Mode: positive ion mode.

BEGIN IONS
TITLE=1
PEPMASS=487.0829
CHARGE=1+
50.9258 1
103.1057 2
163.0388 3 C9H7O3+
185.0419 14 C6H10NaO5+
324.0229 6 C15H9NaO7+•
325.0314 28 C15H10NaO7+
487.0843 100 precursor
END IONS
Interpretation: Tentatively Hyperoside, O=c1c(OC2OC(CO)C(O)C(O)C2O)c(-c2ccc(O)c(O)c2)oc2cc(O)cc(O)c12 or a related isomer (C21H20O12, [M+Na]+). tR 274 s.
Ranked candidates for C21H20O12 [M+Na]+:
Hyperoside, O=c1c(OC2OC(CO)C(O)C(O)C2O)c(-c2ccc(O)c(O)c2)oc2cc(O)cc(O)c12, p=64%
Isoquercitroside, O=c1c(OC2OC(C(O)CO)C(O)C2O)c(-c2ccc(O)c(O)c2)oc2cc(O)cc(O)c12, p=8%
other, p=28%

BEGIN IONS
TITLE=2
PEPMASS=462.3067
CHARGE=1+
133.1013 26 C10H13+
143.1067 48 C8H15O2+
167.1431 100 C11H19O+
219.1743 97 C15H23O+
237.1849 20 C15H25O2+
290.2106 25
308.2227 18
364.2479 47 C21H34NO4+ loss of C2H10O4
382.2567 24
444.2142 25
END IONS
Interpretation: Tentative composition C23H44NO8+. A better scan would help confirm this. tR 309 s.

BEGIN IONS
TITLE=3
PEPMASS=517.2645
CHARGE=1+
85.0289 8 C4H5O2+
133.1012 74 C10H13+
137.0960 30 C9H13O+
149.1321 6 C11H17+
173.1322 5 C13H17+
191.1429 83 C13H19O+
209.1536 100 C13H21O2+
335.9379 5
335.9731 5
355.1178 4
END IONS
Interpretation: Tentatively Eriojaposide B, CC1=CC(=O)CC(C)(C)C1C=CC(C)OC1OC(COC2OC(C)C(O)C(O)C2O)C(O)C(O)C1O or a related isomer (C25H40O11, [M+H]+). Likely class: Fatty Acyls. tR 269 s.

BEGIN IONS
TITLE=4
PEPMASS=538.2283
137.0597 100 C8H9O2+
161.0596 22 C10H9O2+
175.0753 39 C11H11O2+
187.0754 8 C12H11O2+
279.1019 17 C18H15O3+
311.1275 72 C19H19O4+
323.1274 28
329.1384 14 C19H21O5+
341.1375 23 C20H21O5+
425.1895 9
END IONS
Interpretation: Tentatively COc1cc(C2Oc3c(OC)cc(C=CCO)cc3C2COC2OC(CO)C(O)C(O)C2O)ccc1O or a related isomer (C26H32O11, [M+NH4]+). tR 265 s.
Ranked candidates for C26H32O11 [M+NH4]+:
Dehydrodiconiferyl alcohol 4-O-beta-D-glucopyranoside, COc1cc(C2Oc3c(OC)cc(C=CCO)cc3C2CO)ccc1OC1OC(CO)C(O)C(O)C1O, p=30%
COc1cc(C2Oc3c(OC)cc(C=CCO)cc3C2COC2OC(CO)C(O)C(O)C2O)ccc1O, p=5%
COc1cc(C2Oc3c(OC)cc(C=CCOC4OC(CO)C(O)C(O)C4O)cc3C2CO)ccc1O, p=5%
other, p=60%

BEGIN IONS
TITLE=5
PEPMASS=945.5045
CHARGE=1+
97.0289 14 C5H5O2+
141.0183 43 C6H5O4+
145.0493 14 C6H9O4+
163.0601 24 C6H11O5+
215.1792 12 C16H23+
381.3159 13 C27H41O+
403.3358 12 C30H43+
421.3461 100 C30H45O+
439.3568 85 C30H47O2+
457.3664 15 C30H49O3+
END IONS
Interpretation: Likely formula C47H76O19 ([M+H]+, ion C47H77O19+). tR 315 s.
Ranked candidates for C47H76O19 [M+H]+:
Kudzusaponin SA2, CC1(C)CC2C3=CCC4C5(C)CCC(OC6OC(C(=O)O)C(O)C(O)C6OC6OC(CO)C(O)C(O)C6O)C(C)(CO)C5CCC4(C)C3(C)CCC2(C)C(OC2OCC(O)C(O)C2O)C1O, p=15%
other, p=85%

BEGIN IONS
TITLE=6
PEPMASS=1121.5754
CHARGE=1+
85.0290 41 C4H5O2+
129.0547 24 C6H9O3+
141.0184 19 C6H5O4+
149.1326 14 C11H17+
189.1642 13 C14H21+
203.1791 16 C15H23+
381.3133 19
421.3459 92 C30H45O+
439.3568 100 C30H47O2+
457.3676 23 C30H49O3+
END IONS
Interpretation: Tentatively CC1OC(OC2C(OC3C(OC4CCC5(C)C(CCC6(C)C5CC=C5C7CC(C)(C)C(O)C(OC8OC(CO)C(O)C(O)C8O)C7(C)CCC56C)C4(C)CO)OC(C(=O)O)C(O)C3O)OC(CO)C(O)C2O)C(O)C(O)C1O or a related isomer (C54H88O24, [M+H]+). Likely class: Prenol lipids. tR 292 s.

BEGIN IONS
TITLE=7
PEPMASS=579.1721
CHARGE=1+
79.0382 4 C2H7O3+
127.0383 4 C6H7O3+
167.0701 10 C9H11O3+
247.3061 4
285.0753 100 C16H13O5+
350.8976 4
355.0812 4
367.0828 20 C20H15O7+
385.0896 22
441.4554 4
END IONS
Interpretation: Tentative composition C27H31O14+. tR 259 s.
Ranked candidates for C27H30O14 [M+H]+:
COc1cc(O)c2c(=O)cc(-c3ccc(OC4OCC(O)C(OC5OC(CO)C(O)C(O)C5O)C4O)cc3)oc2c1, p=5%
COc1ccc(-c2coc3cc(OC4OC(CO)C(O)C(O)C4OC4OCC(O)(CO)C4O)cc(O)c3c2=O)cc1, p=5%
other, p=90%

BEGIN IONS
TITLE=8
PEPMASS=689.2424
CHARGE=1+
177.0554 12 C10H9O3+
205.0471 44 C9H10NaO4+
225.0739 10 C9H14NaO5+
335.9895 13
336.0276 15
373.0495 8
429.1535 10
492.1621 7
527.1175 13 C24H24NaO12+
689.2418 100 precursor
END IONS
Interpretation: Tentative composition C32H42NaO15+. tR 258 s.

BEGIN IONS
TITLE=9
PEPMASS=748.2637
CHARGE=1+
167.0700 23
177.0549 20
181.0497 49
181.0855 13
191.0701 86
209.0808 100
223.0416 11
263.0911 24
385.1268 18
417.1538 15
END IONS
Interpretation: Formula candidates: C32H46NO19+, score 0.29. tR 294 s.

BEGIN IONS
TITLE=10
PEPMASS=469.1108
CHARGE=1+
322.0444 3
323.0523 100 C16H12NaO6+
336.0066 2
451.3202 4
469.1104 26 precursor
END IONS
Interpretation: Tentative composition C22H22NaO10+. tR 279 s.
Ranked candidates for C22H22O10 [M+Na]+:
Hispidulin 7-rhamnoside, COc1c(OC2OC(C)C(O)C(O)C2O)cc2oc(-c3ccc(O)cc3)cc(=O)c2c1O, p=11%
COc1c(OOC2OC(C)C(O)C(O)C2O)cc2occ(-c3ccccc3)c(=O)c2c1O, p=4%
other, p=85%

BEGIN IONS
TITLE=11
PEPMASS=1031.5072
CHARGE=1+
85.0289 9 C4H5O2+
127.0390 7 C6H7O3+
141.0181 12 C6H5O4+
145.0496 5 C6H9O4+
163.0599 6 C6H11O5+
417.3146 12 C30H41O+
435.3254 63 C30H43O2+
453.3360 100 C30H45O3+
471.3466 56 C30H47O4+
809.4307 22 C42H65O15+
END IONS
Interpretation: Likely formula C50H78O22 ([M+H]+, ion C50H79O22+). tR 311 s.

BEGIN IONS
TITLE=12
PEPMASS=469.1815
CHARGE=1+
191.0814 57 C10H11N2O2+
289.1180 21 C15H17N2O4+
307.1285 100 C15H19N2O5+
325.1392 96 C15H21N2O6+
331.1287 21 C17H19N2O5+
349.1387 17 C17H21N2O6+
397.1397 16 C21H21N2O6+ loss of H8O4
415.1497 27 C21H23N2O7+ loss of 3 H2O
433.1603 27 C21H25N2O8+ loss of 2 H2O
451.1714 29 C21H27N2O9+ loss of H2O
END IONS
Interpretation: Tentative composition C21H29N2O10+. tR 266 s.

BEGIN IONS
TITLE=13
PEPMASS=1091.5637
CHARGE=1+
85.0289 32 C4H5O2+
129.0546 19 C6H9O3+
141.0182 23 C6H5O4+
163.0599 12 C6H11O5+
381.3142 12 C27H41O+
403.3364 14 C30H43+
421.3463 100 C30H45O+
439.3569 96 C30H47O2+
457.3678 19 C30H49O3+
597.3760 11
END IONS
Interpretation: Likely formula C53H86O23 ([M+H]+, ion C53H87O23+). tR 305 s.
Ranked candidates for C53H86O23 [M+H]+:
Kudzusaponin SA3, CC1OC(OC2C(OC3C(OC4CCC5(C)C(CCC6(C)C5CC=C5C7CC(C)(C)C(O)C(OC8OCC(O)C(O)C8O)C7(C)CCC56C)C4(C)CO)OC(C(=O)O)C(O)C3O)OC(CO)C(O)C2O)C(O)C(O)C1O, p=16%
other, p=84%

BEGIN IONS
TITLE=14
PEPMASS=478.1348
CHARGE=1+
85.0289 5 C4H5O2+
105.0338 33 C7H5O+
123.0443 5 C7H7O2+
124.0395 36 C6H6NO2+
141.0184 6 C6H5O4+
179.0703 100 C10H11O3+
180.0655 23 C9H10NO3+
302.1022 56 C16H16NO5+
355.1021 8 C16H19O9+
478.1340 7 precursor
END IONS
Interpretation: Tentative composition C22H24NO11+. tR 301 s.

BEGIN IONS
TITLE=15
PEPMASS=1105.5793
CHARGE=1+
85.0289 25 C4H5O2+
129.0546 12 C6H9O3+
141.0181 17 C6H5O4+
145.0494 11 C6H9O4+
163.0600 11 C6H11O5+
203.1793 14 C15H23+
217.1949 13 C16H25+
405.3509 24 C30H45+
423.3617 100 C30H47O+
441.3726 16 C30H49O2+
END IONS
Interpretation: Likely formula C54H88O23 ([M+H]+, ion C54H89O23+). Likely class: Prenol lipids. tR 320 s.
Ranked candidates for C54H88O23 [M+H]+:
Primulic acid, CC1OC(OC2C(OC3CCC4(C)C(CCC5(C)C4CC=C4C6CC(C)(C)CCC6(CO)C(O)CC45C)C3(C)C)OC(C(=O)O)C(OC3OC(COC4OC(CO)C(O)C(O)C4O)C(O)C(O)C3O)C2O)C(O)C(O)C1O, p=26%
CC1OC(OC2C(OC3OC(CO)C(O)C(O)C3OC3OC(CO)C(O)C(O)C3O)OC(C(=O)OC3CCC4(C)C(CCC5(C)C4CC=C4C6CC(C)(C)CCC6(CO)C(O)CC45C)C3(C)C)C(O)C2O)C(O)C(O)C1O, p=6%
other, p=68%

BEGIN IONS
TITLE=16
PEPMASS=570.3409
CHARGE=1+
86.0967 6 C5H12N+
104.1073 100 C5H14NO+
184.0733 94 C5H15NO4P+
336.0247 4
412.2092 19 C17H35NO8P+
452.2411 14 C20H39NO8P+
516.3078 4
534.3175 17 C26H49NO8P+ loss of 2 H2O
552.3300 18 C26H51NO9P+ loss of H2O
570.3423 19 precursor
END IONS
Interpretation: Tentatively the lipid LPC 18:1;O3 (C26H52NO10P, [M+H]+). tR 312 s.

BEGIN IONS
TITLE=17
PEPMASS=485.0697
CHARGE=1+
109.0286 8 C6H5O2+
145.0493 7 C6H9O4+
147.0438 8 C9H7O2+
197.1175 16
199.0218 11 C6H8NaO6+
309.0365 100 C15H10NaO6+
336.0281 13
336.0626 12 C19H12O6+•
339.1235 9
485.0687 23 precursor
END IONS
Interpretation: [M+Na]+ of C21H18O12; probably Scutellarein-7-glucuronide, O=C(O)C1OC(Oc2cc3oc(-c4ccc(O)cc4)cc(=O)c3c(O)c2O)C(O)C(O)C1O or a near isomer. tR 292 s.
Ranked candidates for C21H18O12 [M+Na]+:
Scutellarein-7-glucuronide, O=C(O)C1OC(Oc2cc3oc(-c4ccc(O)cc4)cc(=O)c3c(O)c2O)C(O)C(O)C1O, p=17%
Kaempferol 3-glucuronide, O=C(O)C1OC(Oc2c(-c3ccc(O)cc3)oc3cc(O)cc(O)c3c2=O)C(O)C(O)C1O, p=7%
Luteolin 7-glucuronide, O=C(O)C1OC(Oc2cc(O)c3c(=O)cc(-c4ccc(O)c(O)c4)oc3c2)C(O)C(O)C1O, p=6%
other, p=70%

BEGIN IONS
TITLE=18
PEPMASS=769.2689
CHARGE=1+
153.0182 50 C7H5O4+
171.0289 11 C7H7O5+
303.0496 19 C15H11O7+
306.6924 7
351.1055 10 C15H20NaO8+
365.1239 9 C18H21O8+
410.1338 12 C21H23NaO7+•
557.0573 7 C23H18NaO15+
607.2193 18
769.2685 100 precursor
END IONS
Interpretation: Likely formula C37H46O16 ([M+Na]+, ion C37H46NaO16+). A better scan would help confirm this. tR 309 s.

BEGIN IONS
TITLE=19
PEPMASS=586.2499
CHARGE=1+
93.0340 4
149.0596 11 C9H9O2+
153.0909 5 C9H13O2+
161.0596 8 C10H9O2+
177.0543 15 C10H9O3+
181.0858 18 C10H13O3+
191.0699 11 C11H11O3+
193.0859 12 C11H13O3+
209.0808 100 C11H13O4+
336.0075 4
END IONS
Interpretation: Tentatively Citrusin B, COc1cc(C(O)C(CO)Oc2c(OC)cc(C=CCO)cc2OC)ccc1OC1OC(CO)C(O)C(O)C1O or a related isomer (C27H36O13, [M+NH4]+). tR 258 s.
Ranked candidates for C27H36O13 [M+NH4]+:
Citrusin B, COc1cc(C(O)C(CO)Oc2c(OC)cc(C=CCO)cc2OC)ccc1OC1OC(CO)C(O)C(O)C1O, p=30%
Guaiacylglycerol beta-sinapyl ether 7-O-glucoside, COc1cc(C(OC2OC(CO)C(O)C(O)C2O)C(CO)Oc2c(OC)cc(C=CCO)cc2OC)ccc1O, p=11%
COc1cc(C(O)C(CO)Oc2c(OC)cc(C=CCOC3OC(CO)C(O)C(O)C3O)cc2OC)ccc1O, p=3%
other, p=56%

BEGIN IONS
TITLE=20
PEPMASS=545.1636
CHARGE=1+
51.8984 2
178.9801 2 C2H4NaO8+
244.2075 2
251.0685 2 C14H12NaO3+
257.8191 2
317.0844 19 C11H18NaO9+
461.5254 2
545.1626 100 precursor
END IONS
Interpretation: Tentative composition C25H30NaO12+. tR 321 s.

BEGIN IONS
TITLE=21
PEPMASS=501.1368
137.0599 1
177.0544 3 C10H9O3+
185.0411 2
199.0209 2 C6H8NaO6+
324.9961 2
325.0319 39 C15H10NaO7+
339.0844 9 C17H16NaO6+
339.1183 2
455.1918 3
501.1342 100 precursor
END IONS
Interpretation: Tentative composition C23H26NaO11+. tR 284 s.

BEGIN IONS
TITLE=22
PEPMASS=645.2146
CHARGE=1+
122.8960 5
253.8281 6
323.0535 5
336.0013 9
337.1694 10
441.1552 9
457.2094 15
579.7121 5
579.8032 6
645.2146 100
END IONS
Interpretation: Tentative composition C30H38NaO14+. tR 309 s.

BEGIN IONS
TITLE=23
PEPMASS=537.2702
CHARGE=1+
86.0970 9 C5H12N+
120.0810 10 C8H10N+
124.0395 5 C6H6NO2+
220.0969 8 C12H14NO3+
249.1231 35 C13H17N2O3+
333.1802 4
362.2068 22 C19H28N3O4+
390.2018 100 C20H28N3O5+
424.1857 6 C23H26N3O5+
537.2700 15 precursor
END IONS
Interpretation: Likely formula C29H36N4O6 ([M+H]+, ion C29H37N4O6+). tR 276 s.

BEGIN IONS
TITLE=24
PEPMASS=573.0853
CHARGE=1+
227.0525 4 C8H12NaO6+
271.0419 12 C9H12NaO8+
324.0233 6 C15H9NaO7+•
325.0316 36 C15H10NaO7+
333.0790 8
335.0948 3
336.0070 3
487.0839 11 C21H20NaO12+ loss of C3H2O3
529.0942 24 C23H22NaO13+ loss of CO2
573.0857 100 precursor
END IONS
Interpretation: Tentatively Quercetin 3-O-malonylglucoside, O=C(O)CC(=O)OCC1OC(Oc2c(-c3ccc(O)c(O)c3)oc3cc(O)cc(O)c3c2=O)C(O)C(O)C1O or a related isomer (C24H22O15, [M+Na]+). tR 282 s.
Ranked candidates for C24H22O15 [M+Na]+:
Quercetin 3-O-malonylglucoside, O=C(O)CC(=O)OCC1OC(Oc2c(-c3ccc(O)c(O)c3)oc3cc(O)cc(O)c3c2=O)C(O)C(O)C1O, p=54%
O=C(O)CC(=O)OC1C(O)C(CO)OC(Oc2c(-c3ccc(O)c(O)c3)oc3cc(O)cc(O)c3c2=O)C1O, p=7%
O=C(O)CC(=O)OC1C(Oc2c(-c3ccc(O)c(O)c3)oc3cc(O)cc(O)c3c2=O)OC(CO)C(O)C1O, p=5%
other, p=34%

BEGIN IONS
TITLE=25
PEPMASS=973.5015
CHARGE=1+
109.1012 11 C8H13+
141.0188 11 C6H5O4+
163.0604 9 C6H11O5+
217.1581 12 C15H21O+
231.1743 10 C16H23O+
419.3305 39 C30H43O+
437.3410 100 C30H45O2+
455.3520 89 C30H47O3+
473.3630 20 C30H49O4+
613.3700 9
END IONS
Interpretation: Likely formula C48H76O20 ([M+H]+, ion C48H77O20+). tR 302 s.

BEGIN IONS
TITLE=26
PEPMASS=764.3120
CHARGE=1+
137.0596 15 C8H9O2+
147.0447 9 C9H7O2+
151.0389 54 C8H7O3+
167.0701 11 C9H11O3+
191.0702 100 C11H11O3+
209.0811 15 C11H13O4+
263.0912 23 C14H15O5+
355.1169 18 C20H19O6+
387.1439 62 C21H23O7+
679.9457 7
END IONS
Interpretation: Tentatively COc1cc(C2OC(c3cc(OC)c(OC(CO)C(O)c4ccc(OC5OC(CO)C(O)C(O)C5O)c(OC)c4)c(OC)c3)C3COCC23)ccc1O or a related isomer (C37H46O16, [M+NH4]+). tR 309 s.

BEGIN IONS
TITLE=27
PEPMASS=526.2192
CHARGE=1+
166.0862 34 C9H12NO2+
204.0654 13 C11H10NO3+
297.1232 7 C17H17N2O3+
325.1182 100 C18H17N2O4+
329.1126 23 C17H17N2O5+
341.1122 11 C18H17N2O5+
343.1280 15 C18H19N2O5+
452.1817 7 C24H26N3O6+ loss of C3H6O2
476.1807 8 C26H26N3O6+ loss of CH6O2
494.1920 38 C26H28N3O7+ loss of CH4O
END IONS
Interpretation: Likely formula C27H31N3O8 ([M+H]+, ion C27H32N3O8+). tR 294 s.

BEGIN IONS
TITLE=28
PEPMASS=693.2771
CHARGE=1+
166.0858 2
204.0655 14 C11H10NO3+
259.1073 4 C14H15N2O3+
301.1180 46 C16H17N2O4+
319.1286 100 C16H19N2O5+
325.1178 5 C18H17N2O4+
337.1390 17 C16H21N2O6+
675.2637 3
END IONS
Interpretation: Tentative composition C35H41N4O11+. Likely class: Tetrapyrroles and derivatives. tR 286 s.

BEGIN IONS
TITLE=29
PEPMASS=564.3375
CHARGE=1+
109.1013 8 C8H13+
119.0857 10 C9H11+
133.1011 3
135.1169 17 C10H15+
175.1475 11 C13H19+
193.1586 37 C13H21O+
211.1691 100 C13H23O2+
373.2224 11 C19H33O7+
502.2271 2
END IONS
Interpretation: Likely formula C27H46O11 ([M+NH4]+, ion C27H50NO11+). tR 277 s.

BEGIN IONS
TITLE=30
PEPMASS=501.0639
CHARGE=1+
163.0391 7 C9H7O3+
199.0213 9 C6H8NaO6+
200.8915 3
309.2671 4
325.0316 100 C15H10NaO7+
336.0213 6
336.0568 4
351.2207 4
383.7746 4
501.0624 21 precursor
END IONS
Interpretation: Tentatively Quercetin 7-glucuronide, O=C(O)C1OC(Oc2cc(O)c3c(=O)c(O)c(-c4ccc(O)c(O)c4)oc3c2)C(O)C(O)C1O or a related isomer (C21H18O13, [M+Na]+). tR 281 s.
Ranked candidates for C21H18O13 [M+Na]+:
Quercetin-3-O-glucuronide, O=C(O)C1OC(Oc2c(-c3ccc(O)c(O)c3)oc3cc(O)cc(O)c3c2=O)C(O)C(O)C1O, p=30%
O=C(O)C1OC(Oc2cc(O)cc3oc(-c4ccc(O)c(O)c4)c(O)c(=O)c23)C(O)C(O)C1O, p=4%
Quercetin 7-glucuronide, O=C(O)C1OC(Oc2cc(O)c3c(=O)c(O)c(-c4ccc(O)c(O)c4)oc3c2)C(O)C(O)C1O, p=3%
other, p=63%

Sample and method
Source: Stylosanthes biflora
Instrument: Orbitrap Fusion
Setting: botanical garden, adult live plants
Study: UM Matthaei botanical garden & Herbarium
Tags: Plant peptides
